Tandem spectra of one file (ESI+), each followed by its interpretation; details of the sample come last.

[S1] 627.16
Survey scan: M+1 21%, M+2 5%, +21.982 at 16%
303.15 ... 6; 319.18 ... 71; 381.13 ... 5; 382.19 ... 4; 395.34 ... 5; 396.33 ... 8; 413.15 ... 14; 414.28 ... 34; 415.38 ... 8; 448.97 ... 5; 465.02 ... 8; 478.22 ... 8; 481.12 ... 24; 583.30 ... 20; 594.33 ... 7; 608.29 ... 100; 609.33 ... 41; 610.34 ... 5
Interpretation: Ion formula probably C27H31O17+. This spectrum alone may not be enough to confirm it. It comes off at 1689 s. Collision energy 35.

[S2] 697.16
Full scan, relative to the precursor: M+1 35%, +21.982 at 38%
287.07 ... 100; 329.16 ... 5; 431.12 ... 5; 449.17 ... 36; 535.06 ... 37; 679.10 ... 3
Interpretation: Ion formula probably C30H33O19+. This spectrum alone may not be enough to confirm it. Estimated probability 0.63. It comes off at 1762 s. Collision energy 35.
Chance of each structure for C30H32O19 [M+H]+: Quercetin 3-(6''-malonylneohesperidoside), CC1OC(OC2C(Oc3c(-c4ccc(O)c(O)c4)oc4cc(O)cc(O)c4c3=O)OC(COC(=O)CC(=O)O)C(O)C2O)C(O)C(O)C1O: 0.06; CC1OC(OCC2OC(Oc3c(-c4ccc(O)c(O)c4)oc4cc(O)cc(O)c4c3=O)C(O)C(OC(=O)CC(=O)O)C2O)C(O)C(O)C1O: 0.06; not listed: 0.88

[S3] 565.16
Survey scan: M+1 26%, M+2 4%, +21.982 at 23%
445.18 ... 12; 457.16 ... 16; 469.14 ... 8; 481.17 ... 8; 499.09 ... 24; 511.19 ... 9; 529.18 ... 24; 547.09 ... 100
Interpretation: Ion formula probably C26H29O14+. This spectrum alone may not be enough to confirm it. It comes off at 1682 s. Collision energy 35.

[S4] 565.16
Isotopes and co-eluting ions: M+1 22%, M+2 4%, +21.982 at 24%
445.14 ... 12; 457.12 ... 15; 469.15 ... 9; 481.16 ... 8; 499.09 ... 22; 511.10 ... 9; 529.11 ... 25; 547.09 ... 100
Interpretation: Ion formula probably C26H29O14+. This spectrum alone may not be enough to confirm it. It comes off at 1689 s. Collision energy 35.

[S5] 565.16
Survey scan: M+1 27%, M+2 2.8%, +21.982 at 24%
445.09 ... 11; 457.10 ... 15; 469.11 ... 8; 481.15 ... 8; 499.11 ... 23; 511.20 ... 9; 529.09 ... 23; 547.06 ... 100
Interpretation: Ion formula probably C26H29O14+. This spectrum alone may not be enough to confirm it. It comes off at 1687 s. Collision energy 35.

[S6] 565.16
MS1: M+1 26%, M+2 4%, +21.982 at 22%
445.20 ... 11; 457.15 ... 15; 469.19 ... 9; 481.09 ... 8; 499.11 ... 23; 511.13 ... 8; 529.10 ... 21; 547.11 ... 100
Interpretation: Ion formula probably C26H29O14+. This spectrum alone may not be enough to confirm it. It comes off at 1683 s. Collision energy 35.

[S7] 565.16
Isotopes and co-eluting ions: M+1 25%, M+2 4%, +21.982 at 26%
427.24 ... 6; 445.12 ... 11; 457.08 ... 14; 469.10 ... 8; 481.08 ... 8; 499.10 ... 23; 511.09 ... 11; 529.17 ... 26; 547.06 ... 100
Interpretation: Ion formula probably C26H29O14+. This spectrum alone may not be enough to confirm it. It comes off at 1691 s. Collision energy 35.

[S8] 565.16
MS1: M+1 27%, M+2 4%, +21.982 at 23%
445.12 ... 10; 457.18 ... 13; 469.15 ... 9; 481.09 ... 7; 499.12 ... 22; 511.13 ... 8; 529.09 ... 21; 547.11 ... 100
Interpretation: Ion formula probably C26H29O14+. This spectrum alone may not be enough to confirm it. It comes off at 1681 s. Collision energy 35.

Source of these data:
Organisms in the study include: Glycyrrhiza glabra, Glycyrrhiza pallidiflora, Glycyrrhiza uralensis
MS platform: LTQ-FT (Thermo Fisher Scientific)
Sample metadata: isolate: KDRI2022_SE34_GU0001; organism: Glycyrrhiza uralensis; tissue: leaf
Title: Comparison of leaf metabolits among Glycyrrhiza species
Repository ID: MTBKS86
